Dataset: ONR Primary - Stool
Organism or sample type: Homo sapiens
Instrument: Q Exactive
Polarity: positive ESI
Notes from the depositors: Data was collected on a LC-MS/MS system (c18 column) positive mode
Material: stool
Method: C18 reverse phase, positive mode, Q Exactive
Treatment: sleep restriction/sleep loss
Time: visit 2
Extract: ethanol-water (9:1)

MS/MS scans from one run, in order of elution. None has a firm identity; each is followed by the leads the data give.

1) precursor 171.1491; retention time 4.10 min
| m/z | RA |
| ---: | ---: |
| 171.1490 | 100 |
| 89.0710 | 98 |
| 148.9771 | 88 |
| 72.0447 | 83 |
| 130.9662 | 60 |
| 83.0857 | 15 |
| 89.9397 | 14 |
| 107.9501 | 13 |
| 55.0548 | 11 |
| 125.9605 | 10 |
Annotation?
[M+H]+ of C9H18N2O; best candidate, uncertain: 3-Cyclohexyl-1,1-dimethylurea, CN(C)C(=O)NC1CCCCC1. Confidence 0.59.
Possible structures for C9H18N2O [M+H]+ (probability): 3-Cyclohexyl-1,1-dimethylurea, CN(C)C(=O)NC1CCCCC1, p=59% | other, p=41%
Peaks: 171.1490 = C9H19N2O+ (precursor) | 89.0710 = C3H9N2O+ (loss of C6H10) | 83.0857 = C6H11+ (loss of C3H8N2O) | 72.0447 = C3H6NO+ (loss of C6H13N) | 55.0548 = C4H7+ (loss of C5H12N2O)

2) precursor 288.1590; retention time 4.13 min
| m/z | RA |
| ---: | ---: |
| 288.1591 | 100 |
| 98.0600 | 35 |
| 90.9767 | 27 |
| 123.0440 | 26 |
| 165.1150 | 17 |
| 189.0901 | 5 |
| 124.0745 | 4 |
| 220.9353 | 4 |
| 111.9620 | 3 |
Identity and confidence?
Likely formula C17H21NO3 ([M+H]+, ion C17H22NO3+). Confidence 0.81.
Possible structures for C17H21NO3 [M+H]+ (probability): O=C(C=CC=CCCc1ccc(O)c(O)c1)N1CCCC1 (in silico), p=22% | other, p=78%
Peaks: 288.1591 = C17H22NO3+ (precursor) | 189.0901 = C12H13O2+ (loss of C5H9NO) | 165.1150 = C10H15NO+• | 123.0440 = C7H7O2+ (loss of C10H15NO) | 98.0600 = C5H8NO+ (loss of C12H14O2)

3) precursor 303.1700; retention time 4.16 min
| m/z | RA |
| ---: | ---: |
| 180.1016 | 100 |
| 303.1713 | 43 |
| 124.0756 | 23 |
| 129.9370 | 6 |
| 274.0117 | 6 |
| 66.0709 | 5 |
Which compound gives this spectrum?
Likely formula C17H22N2O3 ([M+H]+, ion C17H23N2O3+). Confidence 0.77.
Possible structures for C17H22N2O3 [M+H]+ (probability): CCCn1c(C)cc(=O)c(O)c1CNc1ccc(OC)cc1, p=27% | other, p=73%
Peaks: 303.1713 = C17H23N2O3+ (precursor) | 180.1016 = C10H14NO2+ (loss of C7H9NO) | 124.0756 = C7H10NO+ (loss of C10H13NO2)

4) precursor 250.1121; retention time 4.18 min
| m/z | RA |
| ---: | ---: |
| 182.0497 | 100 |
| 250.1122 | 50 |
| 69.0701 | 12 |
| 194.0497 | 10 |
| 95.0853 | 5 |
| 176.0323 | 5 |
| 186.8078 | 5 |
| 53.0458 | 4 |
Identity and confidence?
[M+H]+ of C11H15N5S; best candidate, uncertain: N-(3-methylbut-2-enyl)-2-methylsulfanyl-7H-purin-6-amine, CSc1nc(NCC=C(C)C)c2[nH]cnc2n1. Confidence 0.60.
Possible structures for C11H15N5S [M+H]+ (probability): N-(3-methylbut-2-enyl)-2-methylsulfanyl-7H-purin-6-amine, CSc1nc(NCC=C(C)C)c2[nH]cnc2n1, p=60% | other, p=40%
Peaks: 250.1122 = C11H16N5S+ (precursor) | 194.0497 = C7H8N5S+ (loss of C4H8) | 182.0497 = C6H8N5S+ (loss of C5H8) | 95.0853 = C7H11+ (loss of C4H5N5S) | 69.0701 = C5H9+ (loss of C6H7N5S)

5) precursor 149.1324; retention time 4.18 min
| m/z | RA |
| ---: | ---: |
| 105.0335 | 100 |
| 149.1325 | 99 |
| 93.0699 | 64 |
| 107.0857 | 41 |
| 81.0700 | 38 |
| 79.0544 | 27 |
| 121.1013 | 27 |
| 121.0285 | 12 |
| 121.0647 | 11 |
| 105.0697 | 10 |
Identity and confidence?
Composition C11H17+; not identified further. Confidence 1.00.
Peaks: 149.1325 = C11H17+ (precursor) | 121.1013 = C9H13+ (loss of C2H4) | 107.0857 = C8H11+ (loss of C3H6) | 105.0697 = C8H9+ (loss of C3H8) | 93.0699 = C7H9+ (loss of C4H8) | 81.0700 = C6H9+ (loss of C5H8) | 79.0544 = C6H7+ (loss of C5H10)

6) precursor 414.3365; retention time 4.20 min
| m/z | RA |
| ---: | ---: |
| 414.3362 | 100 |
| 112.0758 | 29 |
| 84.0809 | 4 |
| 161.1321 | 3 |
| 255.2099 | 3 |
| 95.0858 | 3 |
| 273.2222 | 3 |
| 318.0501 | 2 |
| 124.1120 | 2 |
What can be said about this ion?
Likely formula C27H43NO2 ([M+H]+, ion C27H44NO2+). Confidence 0.79.
Possible structures for C27H43NO2 [M+H]+ (probability): CC1=C2CC3C(CCC4CC(O)CCC43C)C2CCC12OC1CC(C)CNC1C2C, p=20% | CC1C=CC2(NC1)OC1CC3C4CCC5CC(O)CCC5(C)C4CCC3(C)C1C2C (in silico), p=10% | CC1CN=C(C(=O)C(C)C2CCC3C4CCC5CC(O)CCC5(C)C4CCC23C)C1, p=3% | other, p=67%
Peaks: 414.3362 = C27H44NO2+ (precursor) | 255.2099 = C19H27+ (loss of C8H17NO2) | 161.1321 = C12H17+ | 124.1120 = C8H14N+ | 112.0758 = C6H10NO+ | 95.0858 = C7H11+ | 84.0809 = C5H10N+

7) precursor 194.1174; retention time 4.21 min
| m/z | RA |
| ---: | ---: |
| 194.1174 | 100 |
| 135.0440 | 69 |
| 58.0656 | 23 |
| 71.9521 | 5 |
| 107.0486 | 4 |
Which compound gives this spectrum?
Likely formula C11H16NO2 ([M]+, ion C11H16NO2+). Confidence 0.87.
Possible structures for C11H16NO2 [M]+ (probability): (4-carboxyphenyl)methyl-trimethylazanium, C[N+](C)(C)Cc1ccc(C(=O)O)cc1, p=53% | (3-carboxyphenyl)methyl-trimethylazanium, C[N+](C)(C)Cc1cccc(C(=O)O)c1, p=6% | other, p=41%
Peaks: 194.1174 = C11H16NO2+ (precursor) | 135.0440 = C8H7O2+ (loss of C3H9N) | 107.0486 = C7H7O+ (loss of C4H9NO) | 58.0656 = C3H8N+ (loss of C8H8O2)

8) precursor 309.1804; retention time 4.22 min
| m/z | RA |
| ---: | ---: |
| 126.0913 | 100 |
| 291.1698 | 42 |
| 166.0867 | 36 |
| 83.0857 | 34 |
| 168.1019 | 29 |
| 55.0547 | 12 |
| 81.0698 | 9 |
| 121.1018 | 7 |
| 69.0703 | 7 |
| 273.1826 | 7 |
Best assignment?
Best ion formula, uncertain: C16H25N2O4+. May be an in-source fragment. Confidence 0.80.
Peaks: 291.1698 = C16H23N2O3+ (loss of H2O) | 168.1019 = C9H14NO2+ (loss of C7H11NO2) | 166.0867 = C9H12NO2+ (loss of C7H13NO2) | 126.0913 = C7H12NO+ (loss of C9H13NO3) | 121.1018 = C9H13+ (loss of C7H12N2O4) | 83.0857 = C6H11+ | 81.0698 = C6H9+ | 69.0703 = C5H9+ | 55.0547 = C4H7+

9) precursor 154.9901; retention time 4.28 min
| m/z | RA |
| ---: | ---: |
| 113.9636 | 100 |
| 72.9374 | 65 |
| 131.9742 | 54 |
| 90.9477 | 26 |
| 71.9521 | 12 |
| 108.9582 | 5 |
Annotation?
Likely inorganic or metal-containing ion. Confidence 0.80.

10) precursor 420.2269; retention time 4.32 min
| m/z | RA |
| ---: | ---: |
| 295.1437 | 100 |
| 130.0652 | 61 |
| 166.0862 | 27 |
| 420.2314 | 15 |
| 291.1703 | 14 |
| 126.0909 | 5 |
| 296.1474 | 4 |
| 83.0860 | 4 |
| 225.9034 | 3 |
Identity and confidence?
Tentative formulas, best first: C25H30N3O3+, score 0.62. Top candidate: [M+H]+ of C25H29N3O3. Under C25H30N3O3+: fragment formulas: 295.1437 C18H19N2O2+, 291.1703 C16H23N2O3+, 166.0862 C9H12NO2+, 130.0652 C9H8N+, 126.0909 C7H12NO+, 83.0860 C6H11+.

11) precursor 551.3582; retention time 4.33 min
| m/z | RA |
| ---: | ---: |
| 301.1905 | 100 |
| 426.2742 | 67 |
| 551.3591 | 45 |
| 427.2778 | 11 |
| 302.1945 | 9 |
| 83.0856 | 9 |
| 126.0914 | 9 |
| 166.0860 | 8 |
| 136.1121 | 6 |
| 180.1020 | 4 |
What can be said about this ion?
Best ion formula, uncertain: C32H47N4O4+. Confidence 0.50.
Peaks: 551.3591 = C32H47N4O4+ (precursor) | 426.2742 = C25H36N3O3+ (loss of C7H11NO) | 301.1905 = C18H25N2O2+ | 180.1020 = C10H14NO2+ | 166.0860 = C9H12NO2+ | 136.1121 = C9H14N+ | 126.0914 = C7H12NO+ | 83.0856 = C6H11+

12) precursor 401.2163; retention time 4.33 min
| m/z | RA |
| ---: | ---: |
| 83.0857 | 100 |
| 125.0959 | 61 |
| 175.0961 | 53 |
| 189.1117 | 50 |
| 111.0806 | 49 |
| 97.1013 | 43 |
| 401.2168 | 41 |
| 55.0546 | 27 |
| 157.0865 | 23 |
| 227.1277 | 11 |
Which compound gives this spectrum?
Best ion formula, uncertain: C20H33O8+. Confidence 0.70.
Peaks: 401.2168 = C20H33O8+ (precursor) | 227.1277 = C12H19O4+ (loss of C8H14O4) | 189.1117 = C9H17O4+ | 175.0961 = C8H15O4+ | 157.0865 = C8H13O3+ | 125.0959 = C8H13O+ | 111.0806 = C7H11O+ | 97.1013 = C7H13+ | 83.0857 = C6H11+ | 55.0546 = C4H7+

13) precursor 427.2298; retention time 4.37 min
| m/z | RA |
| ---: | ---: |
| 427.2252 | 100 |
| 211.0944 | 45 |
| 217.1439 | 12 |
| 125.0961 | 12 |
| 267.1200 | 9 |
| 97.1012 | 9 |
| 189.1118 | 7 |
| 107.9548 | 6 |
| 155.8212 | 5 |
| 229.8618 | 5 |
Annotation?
Fragments with one fitting formula: 125.0961 C8H13O+, 97.1012 C7H13+. Tentative formulas, best first: C20H36NaO8+, score 0.47.

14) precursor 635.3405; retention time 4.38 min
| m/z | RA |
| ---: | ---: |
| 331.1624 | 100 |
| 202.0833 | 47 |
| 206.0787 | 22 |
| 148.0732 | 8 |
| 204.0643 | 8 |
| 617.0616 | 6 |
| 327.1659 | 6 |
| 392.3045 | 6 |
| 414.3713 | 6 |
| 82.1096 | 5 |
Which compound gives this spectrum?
Best ion formula, uncertain: C33H48N4NaO7+. This ion alone may not settle the call. Confidence 0.59.
Peaks: 331.1624 = C16H24N2NaO4+ | 327.1659 = C14H23N4O5+ | 206.0787 = C9H13NNaO3+ | 202.0833 = C10H13NNaO2+ | 148.0732 = C7H11NNaO+

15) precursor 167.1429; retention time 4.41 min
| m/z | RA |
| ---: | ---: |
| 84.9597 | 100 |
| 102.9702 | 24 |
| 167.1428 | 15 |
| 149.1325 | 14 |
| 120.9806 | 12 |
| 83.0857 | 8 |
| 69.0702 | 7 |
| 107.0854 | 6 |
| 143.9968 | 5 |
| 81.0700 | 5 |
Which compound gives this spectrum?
Composition C11H19O+; not identified further. Some main peaks are unassigned, so the spectrum may be mixed.

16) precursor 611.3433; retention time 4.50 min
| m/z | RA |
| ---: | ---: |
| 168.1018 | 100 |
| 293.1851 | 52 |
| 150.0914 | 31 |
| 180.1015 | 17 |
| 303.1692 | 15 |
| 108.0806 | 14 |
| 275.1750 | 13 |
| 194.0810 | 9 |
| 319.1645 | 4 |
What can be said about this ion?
Best ion formula, uncertain: C33H47N4O7+. Likely class: Tetrapyrroles and derivatives. Confidence 0.85.
Peaks: 319.1645 = C17H23N2O4+ | 303.1692 = C17H23N2O3+ | 293.1851 = C16H25N2O3+ | 275.1750 = C16H23N2O2+ | 194.0810 = C10H12NO3+ | 180.1015 = C10H14NO2+ | 168.1018 = C9H14NO2+ | 150.0914 = C9H12NO+ | 108.0806 = C7H10N+

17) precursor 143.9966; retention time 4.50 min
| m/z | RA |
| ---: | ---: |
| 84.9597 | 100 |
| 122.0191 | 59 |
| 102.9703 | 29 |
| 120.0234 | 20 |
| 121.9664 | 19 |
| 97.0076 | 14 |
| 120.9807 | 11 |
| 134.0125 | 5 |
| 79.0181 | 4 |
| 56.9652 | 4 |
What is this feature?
Likely inorganic or metal-containing ion. This scan alone may not settle the call. Confidence 0.78.

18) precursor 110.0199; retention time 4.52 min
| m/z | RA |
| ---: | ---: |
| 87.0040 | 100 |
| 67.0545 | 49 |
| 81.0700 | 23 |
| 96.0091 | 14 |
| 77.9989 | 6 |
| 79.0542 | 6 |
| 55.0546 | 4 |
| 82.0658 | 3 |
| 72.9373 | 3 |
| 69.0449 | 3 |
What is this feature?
No annotation.

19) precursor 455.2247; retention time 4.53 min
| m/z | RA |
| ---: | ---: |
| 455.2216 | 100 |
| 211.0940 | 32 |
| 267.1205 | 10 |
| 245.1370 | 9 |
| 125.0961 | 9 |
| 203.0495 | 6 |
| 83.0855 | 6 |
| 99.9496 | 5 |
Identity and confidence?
Fragments with one fitting formula: 125.0961 C8H13O+, 83.0855 C6H11+.

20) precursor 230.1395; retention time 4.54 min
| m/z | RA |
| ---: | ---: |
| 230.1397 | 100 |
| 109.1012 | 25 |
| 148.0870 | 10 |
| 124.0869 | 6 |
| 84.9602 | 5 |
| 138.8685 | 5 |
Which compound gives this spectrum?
Likely formula C12H15N5 ([M+H]+, ion C12H16N5+). This scan alone may not settle the call. Confidence 0.71.
Possible structures for C12H15N5 [M+H]+ (probability): Cc1cc(Nc2cc(C)nc(C)n2)nc(C)n1, p=25% | Cc1cc(Nc2nc(C)cc(C)n2)nc(C)n1 (in silico), p=3% | other, p=72%
Peaks: 230.1397 = C12H16N5+ (precursor) | 148.0870 = C8H10N3+ (loss of C4H6N2) | 124.0869 = C6H10N3+ (loss of C6H6N2) | 109.1012 = C8H13+ (loss of C4H3N5)

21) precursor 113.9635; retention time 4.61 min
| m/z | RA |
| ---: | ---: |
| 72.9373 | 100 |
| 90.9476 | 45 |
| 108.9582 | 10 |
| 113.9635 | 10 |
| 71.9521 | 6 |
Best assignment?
Probably not a sample metabolite as such: iron adduct ion, FeC2H4NO+. Confidence 0.97.

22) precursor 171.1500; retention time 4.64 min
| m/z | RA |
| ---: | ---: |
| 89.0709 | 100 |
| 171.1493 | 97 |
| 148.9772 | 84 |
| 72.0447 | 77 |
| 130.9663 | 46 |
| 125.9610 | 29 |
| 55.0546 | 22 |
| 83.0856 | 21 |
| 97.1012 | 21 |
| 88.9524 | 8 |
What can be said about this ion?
Fragments with one fitting formula: 97.1012 C7H13+, 89.0709 C3H9N2O+, 83.0856 C6H11+, 72.0447 C3H6NO+, 55.0546 C4H7+.

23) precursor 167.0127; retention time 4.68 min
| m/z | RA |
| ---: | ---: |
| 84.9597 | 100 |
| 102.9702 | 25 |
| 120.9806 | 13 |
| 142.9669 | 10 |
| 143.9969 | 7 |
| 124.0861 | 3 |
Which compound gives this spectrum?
Probably not a sample metabolite as such: calcium adduct ion, CaC5H7N2O2+. Confidence 0.86.

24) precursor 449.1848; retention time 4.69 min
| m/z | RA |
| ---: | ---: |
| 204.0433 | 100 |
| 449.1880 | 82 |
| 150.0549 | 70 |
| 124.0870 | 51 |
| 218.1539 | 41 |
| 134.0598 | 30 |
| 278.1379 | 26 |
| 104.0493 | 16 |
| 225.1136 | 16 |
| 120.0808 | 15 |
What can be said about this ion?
Tentative formulas, best first: C21H29N4O5S+, score 0.64. Top candidate: [M+H]+ of C21H28N4O5S. Under C21H29N4O5S+: fragments: 278.1379 C15H20NO4+, 225.1136 C13H13N4+, 218.1539 C14H20NO+, 150.0549 C8H8NO2+, 134.0598 C8H8NO+, 124.0870 C6H10N3+, 120.0808 C8H10N+, 104.0493 C7H6N+.

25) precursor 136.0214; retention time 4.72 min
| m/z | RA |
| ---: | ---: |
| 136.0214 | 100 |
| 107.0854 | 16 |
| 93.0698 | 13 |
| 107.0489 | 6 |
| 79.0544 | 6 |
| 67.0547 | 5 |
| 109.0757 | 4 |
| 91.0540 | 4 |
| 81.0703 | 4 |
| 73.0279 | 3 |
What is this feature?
No confident match or formula.

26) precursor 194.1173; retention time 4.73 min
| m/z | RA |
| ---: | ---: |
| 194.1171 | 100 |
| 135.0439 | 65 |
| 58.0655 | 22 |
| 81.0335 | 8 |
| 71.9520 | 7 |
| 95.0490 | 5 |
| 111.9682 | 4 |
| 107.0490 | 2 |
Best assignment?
Likely formula C11H16NO2 ([M]+, ion C11H16NO2+). Confidence 0.85.
Possible structures for C11H16NO2 [M]+ (probability): (4-carboxyphenyl)methyl-trimethylazanium, C[N+](C)(C)Cc1ccc(C(=O)O)cc1, p=52% | (3-carboxyphenyl)methyl-trimethylazanium, C[N+](C)(C)Cc1cccc(C(=O)O)c1, p=6% | other, p=42%
Peaks: 194.1171 = C11H16NO2+ (precursor) | 135.0439 = C8H7O2+ (loss of C3H9N) | 95.0490 = C6H7O+ (loss of C5H9NO) | 81.0335 = C5H5O+ (loss of C6H11NO) | 58.0655 = C3H8N+ (loss of C8H8O2)

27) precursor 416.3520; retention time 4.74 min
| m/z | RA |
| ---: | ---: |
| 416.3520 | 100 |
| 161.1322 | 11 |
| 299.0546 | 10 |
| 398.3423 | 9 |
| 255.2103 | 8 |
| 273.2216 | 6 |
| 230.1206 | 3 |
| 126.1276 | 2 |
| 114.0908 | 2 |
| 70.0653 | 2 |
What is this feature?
[M+H]+ of C27H45NO2; probably Tomatidine, CC1CCC2(NC1)OC1CC3C4CCC5CC(O)CCC5(C)C4CCC3(C)C1C2C or a near isomer. Likely class: Steroids and steroid derivatives. Confidence 0.83.
Possible structures for C27H45NO2 [M+H]+ (probability): Tomatidine, CC1CCC2(NC1)OC1CC3C4CCC5CC(O)CCC5(C)C4CCC3(C)C1C2C, p=42% | other, p=58%
Peaks: 416.3520 = C27H46NO2+ (precursor) | 398.3423 = C27H44NO+ (loss of H2O) | 273.2216 = C19H29O+ (loss of C8H17NO) | 255.2103 = C19H27+ (loss of C8H19NO2) | 161.1322 = C12H17+ | 126.1276 = C8H16N+ | 114.0908 = C6H12NO+ | 70.0653 = C4H8N+

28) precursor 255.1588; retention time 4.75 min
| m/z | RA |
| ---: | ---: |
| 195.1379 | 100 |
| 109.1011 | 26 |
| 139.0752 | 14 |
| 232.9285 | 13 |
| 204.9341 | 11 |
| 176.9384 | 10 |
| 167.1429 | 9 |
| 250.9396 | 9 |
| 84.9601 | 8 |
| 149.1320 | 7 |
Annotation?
Likely formula C14H22O4 ([M+H]+, ion C14H23O4+). Confidence 0.89.
Peaks: 195.1379 = C12H19O2+ (loss of C2H4O2) | 167.1429 = C11H19O+ (loss of C3H4O3) | 149.1320 = C11H17+ (loss of C3H6O4) | 139.0752 = C8H11O2+ (loss of C6H12O2) | 109.1011 = C8H13+ (loss of C6H10O4)

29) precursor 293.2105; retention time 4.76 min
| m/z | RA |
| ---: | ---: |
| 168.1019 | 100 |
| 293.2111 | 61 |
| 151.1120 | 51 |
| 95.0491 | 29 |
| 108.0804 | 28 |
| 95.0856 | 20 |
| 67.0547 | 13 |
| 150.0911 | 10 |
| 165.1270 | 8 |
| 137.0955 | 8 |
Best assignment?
Composition C18H29O3+; not identified further.

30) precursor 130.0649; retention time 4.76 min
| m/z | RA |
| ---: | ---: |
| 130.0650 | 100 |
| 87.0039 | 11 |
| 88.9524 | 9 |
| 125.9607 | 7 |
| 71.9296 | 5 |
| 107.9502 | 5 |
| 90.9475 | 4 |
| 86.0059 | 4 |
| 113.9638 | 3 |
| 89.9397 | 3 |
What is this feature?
Best ion formula, uncertain: C9H8N+. May be an in-source fragment.
